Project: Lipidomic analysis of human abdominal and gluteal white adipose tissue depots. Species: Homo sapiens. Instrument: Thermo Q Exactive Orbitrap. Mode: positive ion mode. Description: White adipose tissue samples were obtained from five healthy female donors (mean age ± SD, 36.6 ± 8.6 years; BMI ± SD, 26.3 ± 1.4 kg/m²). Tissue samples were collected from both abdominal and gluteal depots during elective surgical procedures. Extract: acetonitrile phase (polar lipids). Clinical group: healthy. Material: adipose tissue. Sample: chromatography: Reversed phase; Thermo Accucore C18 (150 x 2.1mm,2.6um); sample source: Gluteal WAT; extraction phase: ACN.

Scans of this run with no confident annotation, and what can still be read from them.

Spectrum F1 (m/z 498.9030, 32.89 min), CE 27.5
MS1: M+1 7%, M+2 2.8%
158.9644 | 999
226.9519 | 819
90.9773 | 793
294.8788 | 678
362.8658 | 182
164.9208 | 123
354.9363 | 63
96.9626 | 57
Reads as inorganic or metal-containing ion.

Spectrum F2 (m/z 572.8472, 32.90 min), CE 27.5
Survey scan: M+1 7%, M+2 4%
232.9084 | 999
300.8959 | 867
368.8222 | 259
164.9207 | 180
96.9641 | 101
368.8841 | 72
Reads as inorganic or metal-containing ion.

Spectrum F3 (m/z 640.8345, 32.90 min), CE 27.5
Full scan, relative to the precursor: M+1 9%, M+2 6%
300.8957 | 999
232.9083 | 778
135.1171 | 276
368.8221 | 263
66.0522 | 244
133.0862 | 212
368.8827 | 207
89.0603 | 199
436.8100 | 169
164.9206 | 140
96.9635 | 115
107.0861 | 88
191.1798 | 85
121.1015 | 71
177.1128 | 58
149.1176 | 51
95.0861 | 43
Small ions: 149.1176 C7H17O3+, 135.1171 C10H15+, 133.0862 C6H13O3+, 121.1015 C9H13+, 107.0861 C8H11+, 89.0603 C4H9O2+. Possible markers: 133.0862 (polyethylene glycol unit), 89.0603 (polyethylene glycol unit). No formula scored well. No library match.

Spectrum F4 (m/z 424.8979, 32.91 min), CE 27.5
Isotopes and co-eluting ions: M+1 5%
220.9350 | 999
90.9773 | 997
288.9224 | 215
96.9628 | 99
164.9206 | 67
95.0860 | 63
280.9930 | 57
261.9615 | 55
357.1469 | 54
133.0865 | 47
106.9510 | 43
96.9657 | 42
Reads as inorganic or metal-containing ion. This scan alone may not settle the call.

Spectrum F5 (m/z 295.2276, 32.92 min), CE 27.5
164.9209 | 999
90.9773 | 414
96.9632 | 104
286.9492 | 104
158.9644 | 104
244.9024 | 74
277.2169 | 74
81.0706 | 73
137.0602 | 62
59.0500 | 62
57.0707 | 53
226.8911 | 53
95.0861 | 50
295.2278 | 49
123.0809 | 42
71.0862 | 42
Tentative composition C18H31O3+. Some main peaks are unassigned, so the spectrum may be mixed. The spectrum may be mixed.

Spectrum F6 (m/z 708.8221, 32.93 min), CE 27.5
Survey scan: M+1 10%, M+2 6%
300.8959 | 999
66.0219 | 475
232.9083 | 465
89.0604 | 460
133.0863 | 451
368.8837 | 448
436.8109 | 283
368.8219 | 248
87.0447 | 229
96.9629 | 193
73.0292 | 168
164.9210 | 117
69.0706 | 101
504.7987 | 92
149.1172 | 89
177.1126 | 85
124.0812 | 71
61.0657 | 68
Small ions: 149.1172 C7H17O3+, 133.0863 C6H13O3+, 89.0604 C4H9O2+, 87.0447 C4H7O2+, 73.0292 C3H5O2+, 69.0706 C5H9+. Possible markers: 133.0863 (polyethylene glycol unit), 89.0604 (polyethylene glycol unit). No formula scored well. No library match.

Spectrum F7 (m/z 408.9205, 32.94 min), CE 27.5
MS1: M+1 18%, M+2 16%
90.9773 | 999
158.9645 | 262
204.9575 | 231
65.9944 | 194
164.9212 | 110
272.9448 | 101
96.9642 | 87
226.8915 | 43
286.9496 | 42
Reads as inorganic or metal-containing ion.

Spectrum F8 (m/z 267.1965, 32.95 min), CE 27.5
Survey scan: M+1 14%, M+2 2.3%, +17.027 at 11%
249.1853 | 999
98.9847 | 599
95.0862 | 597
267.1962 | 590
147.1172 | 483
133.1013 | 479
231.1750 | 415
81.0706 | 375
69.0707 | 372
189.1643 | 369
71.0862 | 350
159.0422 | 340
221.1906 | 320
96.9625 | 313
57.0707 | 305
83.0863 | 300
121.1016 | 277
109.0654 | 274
Tentative composition C16H27O3+.
Peak formulas, by exact mass: 57.0707 = C4H9+; 69.0707 = C5H9+ (loss of C11H18O3); 71.0862 = C5H11+ (loss of C11H16O3); 81.0706 = C6H9+ (loss of C10H18O3); 83.0863 = C6H11+ (loss of C10H16O3); 95.0862 = C7H11+ (loss of C9H16O3); 109.0654 = C7H9O+ (loss of C9H18O2); 121.1016 = C9H13+ (loss of C7H14O3); 133.1013 = C10H13+ (loss of C6H14O3); 147.1172 = C11H15+ (loss of C5H12O3); 189.1643 = C14H21+ (loss of C2H6O3); 221.1906 = C15H25O+ (loss of CH2O2); 231.1750 = C16H23O+ (loss of 2 H2O); 249.1853 = C16H25O2+ (loss of H2O); 267.1962 = C16H27O3+ (precursor)

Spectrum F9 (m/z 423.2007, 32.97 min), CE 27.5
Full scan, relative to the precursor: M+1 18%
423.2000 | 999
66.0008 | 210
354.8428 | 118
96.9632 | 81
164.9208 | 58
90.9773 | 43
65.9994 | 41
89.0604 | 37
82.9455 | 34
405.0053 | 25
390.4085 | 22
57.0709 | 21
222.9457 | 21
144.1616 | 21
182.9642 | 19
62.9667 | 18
Ion formula C20H32NaO8+; adduct and structure open. Another ion of the same compound would help confirm this.

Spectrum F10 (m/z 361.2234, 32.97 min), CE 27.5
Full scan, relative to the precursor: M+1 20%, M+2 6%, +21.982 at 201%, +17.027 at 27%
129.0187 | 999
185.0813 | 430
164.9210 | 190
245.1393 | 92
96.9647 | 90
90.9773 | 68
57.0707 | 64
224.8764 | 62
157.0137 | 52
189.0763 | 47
[M+H]+ of C18H32O7; best candidate, uncertain: Tributyl citrate, CCCCOC(=O)CC(O)(CC(=O)OCCCC)C(=O)OCCCC. This scan alone may not settle the call.
Peak formulas, by exact mass: 57.0707 = C4H9+; 129.0187 = C5H5O4+; 157.0137 = C6H5O5+; 185.0813 = C9H13O4+ (loss of C9H20O3); 189.0763 = C8H13O5+ (loss of C10H20O2); 245.1393 = C12H21O5+ (loss of C6H12O2)
Chance of each structure for C18H32O7 [M+H]+: Tributyl citrate, CCCCOC(=O)CC(O)(CC(=O)OCCCC)C(=O)OCCCC, p=0.63; dibutyl 2-(1-butylperoxyethenyl)-2-hydroxybutanedioate, C=C(OOCCCC)C(O)(CC(=O)OCCCC)C(=O)OCCCC, p=0.07; tris(2-methylpropyl) 2-hydroxypropane-1,2,3-tricarboxylate, CC(C)COC(=O)CC(O)(CC(=O)OCC(C)C)C(=O)OCC(C)C, p=0.06; CCCCOC(=O)CC(CCCC)(OCC(=O)O)C(=O)OCCCC, p=0.04; other, p=0.20

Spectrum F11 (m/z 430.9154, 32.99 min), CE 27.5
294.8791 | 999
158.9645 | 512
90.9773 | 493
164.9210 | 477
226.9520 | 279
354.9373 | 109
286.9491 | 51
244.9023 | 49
Reads as inorganic or metal-containing ion. The spectrum may be mixed.

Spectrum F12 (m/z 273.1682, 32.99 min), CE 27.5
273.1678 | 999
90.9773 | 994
Ion formula C12H26NaO5+; adduct and structure open. Another ion of the same compound would help confirm this. The spectrum may be mixed.

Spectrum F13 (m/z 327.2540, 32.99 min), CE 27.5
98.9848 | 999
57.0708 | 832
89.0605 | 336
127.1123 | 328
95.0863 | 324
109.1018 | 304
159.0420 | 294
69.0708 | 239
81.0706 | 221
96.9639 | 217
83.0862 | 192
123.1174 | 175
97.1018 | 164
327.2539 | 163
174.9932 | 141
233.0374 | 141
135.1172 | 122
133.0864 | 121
Tentative composition C19H35O4+. May be an in-source fragment. The spectrum may be mixed.
Peak formulas, by exact mass: 57.0708 = C4H9+; 69.0708 = C5H9+; 81.0706 = C6H9+; 83.0862 = C6H11+; 95.0863 = C7H11+; 97.1018 = C7H13+; 109.1018 = C8H13+; 123.1174 = C9H15+; 127.1123 = C8H15O+; 135.1172 = C10H15+ (loss of C9H20O4); 327.2539 = C19H35O4+ (precursor)

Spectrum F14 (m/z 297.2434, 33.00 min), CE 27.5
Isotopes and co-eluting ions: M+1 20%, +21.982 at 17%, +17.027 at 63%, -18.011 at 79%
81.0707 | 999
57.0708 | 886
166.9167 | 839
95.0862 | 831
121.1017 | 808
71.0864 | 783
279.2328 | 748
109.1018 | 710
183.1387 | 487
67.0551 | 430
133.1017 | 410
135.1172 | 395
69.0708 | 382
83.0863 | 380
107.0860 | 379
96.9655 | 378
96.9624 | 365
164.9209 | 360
Likely formula C18H32O3 ([M+H]+, ion C18H33O3+).
Peak formulas, by exact mass: 57.0708 = C4H9+; 67.0551 = C5H7+; 69.0708 = C5H9+; 71.0864 = C5H11+; 81.0707 = C6H9+; 83.0863 = C6H11+; 95.0862 = C7H11+; 107.0860 = C8H11+ (loss of C10H22O3); 109.1018 = C8H13+ (loss of C10H20O3); 121.1017 = C9H13+ (loss of C9H20O3); 133.1017 = C10H13+ (loss of C8H20O3); 135.1172 = C10H15+ (loss of C8H18O3); 183.1387 = C11H19O2+ (loss of C7H14O); 279.2328 = C18H31O2+ (loss of H2O)

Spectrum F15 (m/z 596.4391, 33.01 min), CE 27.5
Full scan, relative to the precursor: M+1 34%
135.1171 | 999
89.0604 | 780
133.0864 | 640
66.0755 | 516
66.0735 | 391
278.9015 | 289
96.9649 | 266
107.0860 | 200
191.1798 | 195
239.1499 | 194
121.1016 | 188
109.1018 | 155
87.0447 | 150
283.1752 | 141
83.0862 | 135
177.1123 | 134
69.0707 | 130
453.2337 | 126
Small ions: 135.1171 C10H15+, 133.0864 C6H13O3+, 121.1016 C9H13+, 109.1018 C8H13+, 107.0860 C8H11+, 89.0604 C4H9O2+, 87.0447 C4H7O2+, 83.0862 C6H11+. Possible markers: 133.0864 (polyethylene glycol unit), 89.0604 (polyethylene glycol unit). Formula candidates: C30H62NO10+ (63% of fragment height). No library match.
